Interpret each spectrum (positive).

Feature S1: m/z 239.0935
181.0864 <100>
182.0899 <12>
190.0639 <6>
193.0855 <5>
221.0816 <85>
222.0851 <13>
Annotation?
C12H15O5+; most likely C12H14O5 as [M+H]+. No structure assigned. (p = 0.89). Elutes at 325 s.
Possible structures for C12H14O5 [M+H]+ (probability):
- 2-oxo-3-(3,4,5-trimethoxyphenyl)propanal, COc1cc(CC(=O)C=O)cc(OC)c1OC 0.09
- 3,4,5-Trimethoxycinnamic acid, COc1cc(C=CC(=O)O)cc(OC)c1OC 0.08
- other 0.83
Annotated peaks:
- 181.0864 C10H13O3+ (loss of C2H2O2)
- 193.0855 C11H13O3+ (loss of CH2O2)
- 221.0816 C12H13O4+ (loss of H2O)

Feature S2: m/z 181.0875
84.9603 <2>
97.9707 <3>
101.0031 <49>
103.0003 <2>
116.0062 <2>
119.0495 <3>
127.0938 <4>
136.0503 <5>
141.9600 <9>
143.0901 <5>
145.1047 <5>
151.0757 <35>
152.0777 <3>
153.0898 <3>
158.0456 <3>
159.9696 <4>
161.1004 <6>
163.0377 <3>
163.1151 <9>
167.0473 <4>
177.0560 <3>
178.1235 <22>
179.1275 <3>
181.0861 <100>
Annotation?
Best ion formula, uncertain: C10H13O3+. Possibly formed in the source. Elutes at 325 s.

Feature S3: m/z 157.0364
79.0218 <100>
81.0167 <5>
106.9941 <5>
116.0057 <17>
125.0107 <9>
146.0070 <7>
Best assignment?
The ion is C4H13O2S2+. This scan alone may not settle the call. (p = 0.93). Elutes at 326 s.
Annotated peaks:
- 79.0218 C2H7OS+ (loss of C2H6OS)

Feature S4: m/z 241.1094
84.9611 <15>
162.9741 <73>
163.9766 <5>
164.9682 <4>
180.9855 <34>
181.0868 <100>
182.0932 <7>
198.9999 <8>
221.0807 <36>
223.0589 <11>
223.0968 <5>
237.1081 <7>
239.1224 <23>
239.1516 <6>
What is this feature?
Best ion formula, uncertain: C12H17O5+. Another ion of the same compound would help confirm this. Some main peaks are unassigned, so the spectrum may be mixed. Elutes at 328 s.

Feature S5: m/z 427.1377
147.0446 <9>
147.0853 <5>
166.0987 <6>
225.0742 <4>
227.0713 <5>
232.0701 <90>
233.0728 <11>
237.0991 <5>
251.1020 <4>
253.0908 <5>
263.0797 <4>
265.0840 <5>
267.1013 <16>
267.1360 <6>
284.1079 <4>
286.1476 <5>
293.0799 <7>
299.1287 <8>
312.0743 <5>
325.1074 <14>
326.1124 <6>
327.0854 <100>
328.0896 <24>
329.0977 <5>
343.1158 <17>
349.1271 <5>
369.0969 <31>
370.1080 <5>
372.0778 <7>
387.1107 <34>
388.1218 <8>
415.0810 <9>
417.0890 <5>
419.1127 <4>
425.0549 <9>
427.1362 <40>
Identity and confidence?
Best ion formula, uncertain: C21H24NaO8+. This scan alone may not settle the call. (p = 0.79). Elutes at 330 s.
Annotated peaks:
- 147.0446 C9H7O2+
- 225.0742 C9H14NaO5+
- 227.0713 C14H11O3+
- 232.0701 C11H13NaO4+•
- 265.0840 C15H14NaO3+
- 267.1013 C17H15O3+
- 267.1360 C16H20NaO2+
- 299.1287 C18H19O4+
- 325.1074 C19H17O5+
- 343.1158 C17H20NaO6+ (loss of C4H4O2)
- 427.1362 C21H24NaO8+ precursor

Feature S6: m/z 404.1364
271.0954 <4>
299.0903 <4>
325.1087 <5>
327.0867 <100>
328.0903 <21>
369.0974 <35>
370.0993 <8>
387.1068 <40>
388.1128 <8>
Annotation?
Tentatively COc1cc(C2=CC(=O)OC2CC(=O)O)c(OC)c(O)c1-c1ccc(O)cc1 (C20H18O8, [M+NH4]+). (p = 0.54). Elutes at 331 s.
Possible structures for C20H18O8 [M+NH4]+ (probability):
- COc1cc(C2=CC(=O)OC2CC(=O)O)c(OC)c(O)c1-c1ccc(O)cc1 0.54
- Terphenolide, COc1cc(-c2ccc(O)cc2)c(OC)c(O)c1C1=CC(=O)OC1CC(=O)O 0.15
- Diferulic acid, COc1cc(C=CC(=O)O)cc(-c2cc(C=CC(=O)O)cc(OC)c2O)c1O 0.04
- other 0.27
Annotated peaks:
- 325.1087 C19H17O5+ (loss of CH5NO3)
- 327.0867 C18H15O6+ (loss of C2H7NO2)
- 369.0974 C20H17O7+ (loss of H2O + NH3)
- 387.1068 C20H19O8+ (loss of NH3)

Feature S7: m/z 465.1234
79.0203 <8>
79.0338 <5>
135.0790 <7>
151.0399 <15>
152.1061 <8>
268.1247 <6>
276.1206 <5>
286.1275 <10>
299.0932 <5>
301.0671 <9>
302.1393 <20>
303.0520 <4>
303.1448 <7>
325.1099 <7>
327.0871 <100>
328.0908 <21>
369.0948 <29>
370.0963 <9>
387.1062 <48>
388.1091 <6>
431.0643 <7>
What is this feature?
Formula candidates: C21H20F3N4O3S+, score 0.32. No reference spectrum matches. Elutes at 332 s.

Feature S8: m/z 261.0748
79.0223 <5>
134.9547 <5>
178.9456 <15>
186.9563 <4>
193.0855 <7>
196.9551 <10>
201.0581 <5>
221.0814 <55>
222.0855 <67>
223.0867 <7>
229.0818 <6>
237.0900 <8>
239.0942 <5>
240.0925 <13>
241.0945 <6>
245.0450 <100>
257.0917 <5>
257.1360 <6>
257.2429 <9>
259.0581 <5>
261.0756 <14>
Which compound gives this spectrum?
Best ion formula, uncertain: C12H14NaO5+. Some main peaks are unassigned, so the spectrum may be mixed. Elutes at 344 s.

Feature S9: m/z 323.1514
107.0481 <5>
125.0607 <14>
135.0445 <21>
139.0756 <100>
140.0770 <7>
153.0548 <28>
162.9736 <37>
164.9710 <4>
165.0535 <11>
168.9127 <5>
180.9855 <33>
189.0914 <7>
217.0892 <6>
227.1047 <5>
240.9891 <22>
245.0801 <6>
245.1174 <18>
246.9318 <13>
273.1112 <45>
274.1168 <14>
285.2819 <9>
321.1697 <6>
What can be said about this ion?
Tentatively COC1(C)C(O)C(=O)C(C)=C(Oc2cc(C)cc(O)c2C)C1O (C17H22O6, [M+H]+). (p = 0.53). Elutes at 347 s.
Possible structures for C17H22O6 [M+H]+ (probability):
- COC1(C)C(O)C(=O)C(C)=C(Oc2cc(C)cc(O)c2C)C1O 0.53
- Aculeatusquinone C, COC1(C)C(O)C(O)=C(C)C(=O)C1Oc1cc(C)cc(O)c1C 0.18
- other 0.29
Annotated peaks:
- 125.0607 C7H9O2+
- 135.0445 C8H7O2+
- 139.0756 C8H11O2+
- 153.0548 C8H9O3+
- 189.0914 C12H13O2+
- 245.0801 C14H13O4+ (loss of C3H10O2)
- 245.1174 C15H17O3+ (loss of C2H6O3)
- 273.1112 C16H17O4+ (loss of CH6O2)

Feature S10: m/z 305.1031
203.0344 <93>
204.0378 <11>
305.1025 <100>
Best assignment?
Best ion formula, uncertain: C16H17O6+. This scan alone may not settle the call. (p = 0.72). Elutes at 351 s.
Annotated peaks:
- 203.0344 C11H7O4+
- 305.1025 C16H17O6+ precursor

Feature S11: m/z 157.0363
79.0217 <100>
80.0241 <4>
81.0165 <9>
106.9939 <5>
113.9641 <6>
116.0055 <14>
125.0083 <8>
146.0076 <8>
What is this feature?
The ion is C4H13O2S2+. This scan alone may not settle the call. (p = 0.95). Elutes at 354 s.
Annotated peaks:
- 79.0217 C2H7OS+ (loss of C2H6OS)
- 125.0083 C3H9OS2+ (loss of CH4O)

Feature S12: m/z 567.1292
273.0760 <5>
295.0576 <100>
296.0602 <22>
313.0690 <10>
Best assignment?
Best ion formula, uncertain: C30H24NaO10+. (p = 0.85). Elutes at 358 s.
Annotated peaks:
- 273.0760 C15H13O5+
- 295.0576 C15H12NaO5+
- 313.0690 C15H14NaO6+

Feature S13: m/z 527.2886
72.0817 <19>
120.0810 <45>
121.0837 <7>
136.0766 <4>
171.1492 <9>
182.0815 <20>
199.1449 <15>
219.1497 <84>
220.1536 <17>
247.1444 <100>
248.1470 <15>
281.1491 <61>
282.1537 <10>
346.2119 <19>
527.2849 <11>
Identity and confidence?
Tentatively Bilaid B, CC(C)C(NC(=O)C(N)Cc1ccccc1)C(=O)NC(C(=O)NC(Cc1ccc(O)cc1)C(=O)O)C(C)C or a related isomer (C28H38N4O6, [M+H]+). Class: Carboxylic acids and derivatives. (p = 0.64). Elutes at 358 s.
Possible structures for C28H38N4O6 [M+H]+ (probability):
- Bilaid B, CC(C)C(NC(=O)C(N)Cc1ccccc1)C(=O)NC(C(=O)NC(Cc1ccc(O)cc1)C(=O)O)C(C)C 0.64
- other 0.36
Annotated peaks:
- 72.0817 C4H10N+
- 120.0810 C8H10N+
- 136.0766 C8H10NO+
- 171.1492 C9H19N2O+
- 182.0815 C9H12NO3+
- 199.1449 C10H19N2O2+
- 219.1497 C13H19N2O+
- 247.1444 C14H19N2O2+
- 281.1491 C14H21N2O4+
- 346.2119 C19H28N3O3+
- 527.2849 C28H39N4O6+ precursor

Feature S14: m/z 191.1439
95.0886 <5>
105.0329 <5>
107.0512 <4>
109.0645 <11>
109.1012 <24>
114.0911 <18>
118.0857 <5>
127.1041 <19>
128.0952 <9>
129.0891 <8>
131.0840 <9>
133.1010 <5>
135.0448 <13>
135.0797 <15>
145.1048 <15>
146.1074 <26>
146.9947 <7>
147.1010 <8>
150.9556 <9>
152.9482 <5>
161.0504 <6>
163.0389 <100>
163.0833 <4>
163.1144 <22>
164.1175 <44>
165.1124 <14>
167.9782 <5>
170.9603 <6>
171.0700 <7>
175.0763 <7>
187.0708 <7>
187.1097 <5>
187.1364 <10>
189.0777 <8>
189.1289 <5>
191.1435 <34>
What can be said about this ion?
Best ion formula, uncertain: C13H19O+. This scan alone may not settle the call. Some main peaks are unassigned, so the spectrum may be mixed. Elutes at 363 s.

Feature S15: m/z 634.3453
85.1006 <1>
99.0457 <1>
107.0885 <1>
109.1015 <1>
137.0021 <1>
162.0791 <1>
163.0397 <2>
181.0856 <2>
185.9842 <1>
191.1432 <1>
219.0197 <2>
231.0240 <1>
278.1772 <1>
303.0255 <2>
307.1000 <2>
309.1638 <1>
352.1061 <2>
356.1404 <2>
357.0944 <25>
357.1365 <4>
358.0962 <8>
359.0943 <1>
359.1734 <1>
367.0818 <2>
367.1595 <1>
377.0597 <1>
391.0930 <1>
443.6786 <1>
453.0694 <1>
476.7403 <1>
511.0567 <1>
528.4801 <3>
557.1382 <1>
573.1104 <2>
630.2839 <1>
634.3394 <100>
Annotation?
Likely Destruxin Ed1, CCC(C)C1NC(=O)C2CCCN2C(=O)C(CC(O)CO)OC(=O)CCNC(=O)C(C)N(C)C(=O)C(C(C)C)N(C)C1=O or a close isomer (C29H49N5O9, [M+Na]+). Class: Peptidomimetics. Another ion of the same compound would help confirm this. (p = 0.78). Elutes at 364 s.
Annotated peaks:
- 85.1006 C6H13+
- 109.1015 C8H13+
- 163.0397 C9H7O3+
- 181.0856 C10H13O3+
- 191.1432 C13H19O+
- 309.1638 C24H21+
- 367.1595 C14H24N4NaO6+
- 377.0597 C14H14N2NaO9+
- 634.3394 C29H49N5NaO9+ precursor

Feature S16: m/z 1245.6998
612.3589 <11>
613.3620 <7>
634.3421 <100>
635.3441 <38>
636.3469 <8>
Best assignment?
The ion is C58H98N10NaO18+. Another ion of the same compound would help confirm this. Some main peaks are unassigned, so the spectrum may be mixed. Elutes at 370 s.

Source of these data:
Acquired on: Maxis II HD Bruker q-TOF
Material: NIH natural products library plate 15
Method: filtering window 9 Da
Title: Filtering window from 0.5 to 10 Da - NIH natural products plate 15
